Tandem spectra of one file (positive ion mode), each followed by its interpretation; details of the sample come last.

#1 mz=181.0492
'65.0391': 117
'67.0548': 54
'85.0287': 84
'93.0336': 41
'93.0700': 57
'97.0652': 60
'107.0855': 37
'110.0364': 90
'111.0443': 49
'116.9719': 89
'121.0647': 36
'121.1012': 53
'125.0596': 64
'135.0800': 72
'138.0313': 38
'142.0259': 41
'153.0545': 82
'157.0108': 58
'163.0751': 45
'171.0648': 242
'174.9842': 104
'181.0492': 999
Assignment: By mass alone: 153.0545 C8H9O3+, 125.0596 C7H9O2+, 121.0647 C8H9O+, 111.0443 C6H7O2+, 97.0652 C6H9O+, 93.0700 C7H9+, 93.0336 C6H5O+, 85.0287 C4H5O2+, 67.0548 C5H7+, 65.0391 C5H5+. Formula: undetermined. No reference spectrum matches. Observed at 3.4 min.

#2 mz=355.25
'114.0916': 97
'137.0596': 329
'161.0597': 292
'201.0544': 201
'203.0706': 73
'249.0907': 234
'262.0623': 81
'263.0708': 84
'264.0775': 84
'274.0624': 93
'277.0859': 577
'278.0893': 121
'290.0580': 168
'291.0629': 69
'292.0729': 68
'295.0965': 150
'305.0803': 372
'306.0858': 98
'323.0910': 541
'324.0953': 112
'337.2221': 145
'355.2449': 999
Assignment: By mass alone: 114.0916 C6H12NO+. Formula: undetermined. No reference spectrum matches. Observed at 3.5 min.

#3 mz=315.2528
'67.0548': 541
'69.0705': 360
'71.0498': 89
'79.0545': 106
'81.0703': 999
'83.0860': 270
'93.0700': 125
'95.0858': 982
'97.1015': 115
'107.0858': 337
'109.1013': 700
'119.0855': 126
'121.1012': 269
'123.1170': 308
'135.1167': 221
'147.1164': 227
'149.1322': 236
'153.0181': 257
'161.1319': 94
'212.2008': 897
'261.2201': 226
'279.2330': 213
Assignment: By mass alone: 123.1170 C9H15+, 109.1013 C8H13+, 107.0858 C8H11+, 97.1015 C7H13+, 95.0858 C7H11+, 93.0700 C7H9+, 83.0860 C6H11+, 81.0703 C6H9+, 79.0545 C6H7+, 71.0498 C4H7O+, 69.0705 C5H9+, 67.0548 C5H7+. Formula: undetermined. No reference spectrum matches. Observed at 3.5 min.

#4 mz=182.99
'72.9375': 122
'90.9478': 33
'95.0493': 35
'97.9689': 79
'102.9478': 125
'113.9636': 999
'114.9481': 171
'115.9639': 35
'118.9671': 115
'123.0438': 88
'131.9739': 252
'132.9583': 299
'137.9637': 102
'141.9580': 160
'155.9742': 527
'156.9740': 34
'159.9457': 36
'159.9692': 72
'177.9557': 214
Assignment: Likely inorganic or metal-containing ion. Observed at 3.5 min.

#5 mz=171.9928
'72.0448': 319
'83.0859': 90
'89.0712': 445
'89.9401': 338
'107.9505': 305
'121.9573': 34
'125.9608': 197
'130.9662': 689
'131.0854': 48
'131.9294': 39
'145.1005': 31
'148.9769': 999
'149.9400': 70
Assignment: Likely inorganic or metal-containing ion. Observed at 3.5 min.

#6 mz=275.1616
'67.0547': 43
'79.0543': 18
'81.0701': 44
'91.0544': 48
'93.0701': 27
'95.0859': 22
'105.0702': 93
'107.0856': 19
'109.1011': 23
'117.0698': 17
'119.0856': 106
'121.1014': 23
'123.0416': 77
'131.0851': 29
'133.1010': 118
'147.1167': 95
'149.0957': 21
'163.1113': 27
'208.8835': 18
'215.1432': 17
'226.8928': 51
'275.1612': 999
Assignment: By mass alone: 147.1167 C11H15+, 133.1010 C10H13+, 119.0856 C9H11+, 109.1011 C8H13+, 107.0856 C8H11+, 105.0702 C8H9+, 95.0859 C7H11+, 93.0701 C7H9+, 91.0544 C7H7+, 81.0701 C6H9+, 79.0543 C6H7+, 67.0547 C5H7+. Formula: undetermined. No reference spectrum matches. Observed at 3.5 min.

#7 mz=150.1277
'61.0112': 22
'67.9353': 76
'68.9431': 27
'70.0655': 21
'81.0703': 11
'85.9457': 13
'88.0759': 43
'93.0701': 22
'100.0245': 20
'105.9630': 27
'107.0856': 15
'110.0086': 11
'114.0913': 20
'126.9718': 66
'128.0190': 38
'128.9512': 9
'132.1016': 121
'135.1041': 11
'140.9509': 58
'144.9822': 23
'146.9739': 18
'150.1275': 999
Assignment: By mass alone: 107.0856 C8H11+, 93.0701 C7H9+, 81.0703 C6H9+, 70.0655 C4H8N+. Formula: undetermined. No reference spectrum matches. Observed at 3.5 min.

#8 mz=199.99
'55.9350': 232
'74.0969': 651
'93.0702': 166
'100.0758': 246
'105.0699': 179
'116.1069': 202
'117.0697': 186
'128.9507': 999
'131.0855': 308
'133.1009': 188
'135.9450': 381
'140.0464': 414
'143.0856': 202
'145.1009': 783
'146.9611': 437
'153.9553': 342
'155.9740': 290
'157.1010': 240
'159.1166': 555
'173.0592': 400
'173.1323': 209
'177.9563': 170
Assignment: Reads as iron adduct ion (FeC4H13O3Cl+). This scan alone may not settle the call. Observed at 3.4 min.

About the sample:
Sample origin: Euphorbiaceae
Mass spectrometer: Q-Exactive Plus
Preparation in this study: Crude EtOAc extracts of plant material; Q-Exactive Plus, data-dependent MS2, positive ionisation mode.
Setting: New Caledonia
Material: plant crude extract
Extract: ethyl acetate
Method: Q-Exactive Plus, ddMS2, positive mode
Title: New Caledonian Euphorbiaceae part1
